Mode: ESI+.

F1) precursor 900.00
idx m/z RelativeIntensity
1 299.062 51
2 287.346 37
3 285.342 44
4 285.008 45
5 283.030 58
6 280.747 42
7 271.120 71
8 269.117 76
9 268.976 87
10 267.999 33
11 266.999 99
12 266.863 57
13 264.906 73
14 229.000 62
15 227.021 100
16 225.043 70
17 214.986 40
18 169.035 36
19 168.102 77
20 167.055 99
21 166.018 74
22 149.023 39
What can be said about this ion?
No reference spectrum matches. Formula: undetermined. Fragments with one fitting formula: 168.102 C9H14NO2+. Elutes at 0.3 min.

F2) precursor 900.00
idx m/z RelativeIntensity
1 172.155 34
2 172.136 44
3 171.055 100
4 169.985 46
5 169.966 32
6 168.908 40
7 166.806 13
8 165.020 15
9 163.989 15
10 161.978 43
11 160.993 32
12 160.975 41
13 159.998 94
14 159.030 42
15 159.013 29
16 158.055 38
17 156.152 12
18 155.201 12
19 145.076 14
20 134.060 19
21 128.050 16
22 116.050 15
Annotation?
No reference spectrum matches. Formula: undetermined. Fragments with one fitting formula: 145.076 C9H9N2+, 128.050 C9H6N+, 116.050 C8H6N+. Elutes at 0.4 min.

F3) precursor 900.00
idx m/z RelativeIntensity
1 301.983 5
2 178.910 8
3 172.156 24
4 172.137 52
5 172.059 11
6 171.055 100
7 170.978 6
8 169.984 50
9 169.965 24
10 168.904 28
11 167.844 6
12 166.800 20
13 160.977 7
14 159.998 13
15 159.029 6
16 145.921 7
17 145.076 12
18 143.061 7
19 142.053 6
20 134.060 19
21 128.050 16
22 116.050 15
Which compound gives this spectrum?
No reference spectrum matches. Formula: undetermined. Fragments with one fitting formula: 172.156 C7H18N5+, 159.029 C6H7O5+, 145.076 C9H9N2+, 143.061 C9H7N2+, 128.050 C9H6N+, 116.050 C8H6N+. Elutes at 0.4 min.

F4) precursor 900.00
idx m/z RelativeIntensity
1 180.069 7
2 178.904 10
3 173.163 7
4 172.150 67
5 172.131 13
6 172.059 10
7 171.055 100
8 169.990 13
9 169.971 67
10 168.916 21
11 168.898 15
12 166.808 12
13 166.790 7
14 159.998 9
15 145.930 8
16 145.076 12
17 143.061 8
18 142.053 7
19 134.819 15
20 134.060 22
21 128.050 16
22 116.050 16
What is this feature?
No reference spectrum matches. Formula: undetermined. Fragments with one fitting formula: 145.076 C9H9N2+, 143.061 C9H7N2+, 128.050 C9H6N+, 116.050 C8H6N+. Elutes at 0.4 min.

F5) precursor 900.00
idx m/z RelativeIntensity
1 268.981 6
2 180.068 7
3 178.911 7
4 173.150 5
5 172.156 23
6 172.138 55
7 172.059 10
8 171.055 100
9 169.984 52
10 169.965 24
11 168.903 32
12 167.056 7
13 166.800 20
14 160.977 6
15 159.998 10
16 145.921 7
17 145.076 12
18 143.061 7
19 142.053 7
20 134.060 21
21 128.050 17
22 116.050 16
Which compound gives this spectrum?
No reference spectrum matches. Formula: undetermined. Fragments with one fitting formula: 172.156 C7H18N5+, 145.076 C9H9N2+, 143.061 C9H7N2+, 128.050 C9H6N+, 116.050 C8H6N+. Elutes at 0.4 min.

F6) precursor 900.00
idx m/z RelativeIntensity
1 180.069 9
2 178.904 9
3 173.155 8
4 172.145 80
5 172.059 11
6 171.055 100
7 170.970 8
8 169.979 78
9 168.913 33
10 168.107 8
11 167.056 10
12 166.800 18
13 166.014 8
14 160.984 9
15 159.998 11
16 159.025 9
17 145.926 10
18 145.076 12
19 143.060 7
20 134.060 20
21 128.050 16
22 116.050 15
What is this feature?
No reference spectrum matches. Formula: undetermined. Fragments with one fitting formula: 172.145 C8H18N3O+, 145.076 C9H9N2+, 143.060 C9H7N2+, 128.050 C9H6N+, 116.050 C8H6N+. Elutes at 0.4 min.

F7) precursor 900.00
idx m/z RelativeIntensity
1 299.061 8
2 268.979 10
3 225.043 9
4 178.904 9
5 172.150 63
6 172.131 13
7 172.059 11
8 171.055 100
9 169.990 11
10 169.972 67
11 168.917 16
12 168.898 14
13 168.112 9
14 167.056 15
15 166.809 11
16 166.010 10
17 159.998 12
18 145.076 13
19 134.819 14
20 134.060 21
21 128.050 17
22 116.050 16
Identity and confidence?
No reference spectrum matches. Formula: undetermined. Fragments with one fitting formula: 145.076 C9H9N2+, 128.050 C9H6N+, 116.050 C8H6N+. Elutes at 0.4 min.

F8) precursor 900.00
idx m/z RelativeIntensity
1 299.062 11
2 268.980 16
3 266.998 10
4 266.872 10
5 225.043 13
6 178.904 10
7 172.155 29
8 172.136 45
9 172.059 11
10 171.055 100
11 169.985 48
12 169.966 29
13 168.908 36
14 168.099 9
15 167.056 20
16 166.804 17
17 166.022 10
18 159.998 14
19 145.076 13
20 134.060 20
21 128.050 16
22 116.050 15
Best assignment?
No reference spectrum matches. Formula: undetermined. Fragments with one fitting formula: 172.155 C7H18N5+, 145.076 C9H9N2+, 128.050 C9H6N+, 116.050 C8H6N+. Elutes at 0.4 min.

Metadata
Mass spectrometer: Q Exactive HF
Preparation in this study: Mixture of known natural product standards analysed on a Q Exactive HF with DDA MS/MS or all-ion fragmentation.
Method: all ion fragmentation (AIF), Q Exactive HF
Run type: standard
Material: mixture of known natural products
Dataset: DDA MS/MS and AIF of a mixture of known Natural Products.
MassIVE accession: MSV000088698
